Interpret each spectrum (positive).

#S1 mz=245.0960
m=245.096 h=100 C18H13O+ (precursor)
m=217.101 h=38 C17H13+ loss of CO
m=227.085 h=25 C18H11+ loss of H2O
m=202.077 h=13 C16H10+•
m=230.110 h=7
m=218.104 h=6
m=175.148 h=4
m=231.082 h=4
m=216.092 h=4
m=91.866 h=4
m=135.977 h=4
m=100.137 h=3
m=228.091 h=3
m=55.021 h=3
-> Ion C18H13O+, likely [M+H]+ of C18H12O; structure open. This scan alone may not settle the call. Confidence 0.83. RT = 6.5 min.
Ranked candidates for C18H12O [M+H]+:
chrysen-6-ol, Oc1cc2c3ccccc3ccc2c2ccccc12 0.16
benzo[c]phenanthren-1-ol, Oc1cccc2ccc3ccc4ccccc4c3c12 0.10
1-Hydroxychrysene, Oc1cccc2c1ccc1c3ccccc3ccc21 0.09
tetraphen-1-ol, Oc1cccc2ccc3cc4ccccc4cc3c12 0.08
chrysen-4-ol, Oc1cccc2ccc3c4ccccc4ccc3c12 0.05
other 0.52

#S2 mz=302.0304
m=135.044 h=100 C8H7O2+
m=167.994 h=57 C7H6NS2+
m=105.070 h=50
m=223.111 h=19
m=151.039 h=7
m=249.264 h=7
m=162.195 h=7
m=96.861 h=6
m=79.054 h=6 C6H7+
-> Ion formula probably C15H12NO2S2+. Confidence 0.57. RT = 6.4 min.
Ranked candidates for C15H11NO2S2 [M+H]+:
2-(1,3-benzothiazol-2-ylsulfanylmethyl)benzoic acid, O=C(O)c1ccccc1CSc1nc2ccccc2s1 0.42
other 0.58

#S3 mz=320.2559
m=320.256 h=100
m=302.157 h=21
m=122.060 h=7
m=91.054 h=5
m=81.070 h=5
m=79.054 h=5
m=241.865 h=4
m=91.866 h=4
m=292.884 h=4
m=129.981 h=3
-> Fragments with one fitting formula: 91.054 C7H7+, 81.070 C6H9+, 79.054 C6H7+. Commonly read as 91.054 (benzyl or tropylium), though other structures fit. RT = 6.4 min

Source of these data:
Sample origin: Marinobacter
Mass spectrometer: Q Exactive
Study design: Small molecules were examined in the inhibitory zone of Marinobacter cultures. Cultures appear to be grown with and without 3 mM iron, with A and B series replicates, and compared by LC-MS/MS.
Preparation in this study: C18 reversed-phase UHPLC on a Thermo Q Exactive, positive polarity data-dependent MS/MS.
Data set: Bacterial inhibitory zone exp 20190118
Repository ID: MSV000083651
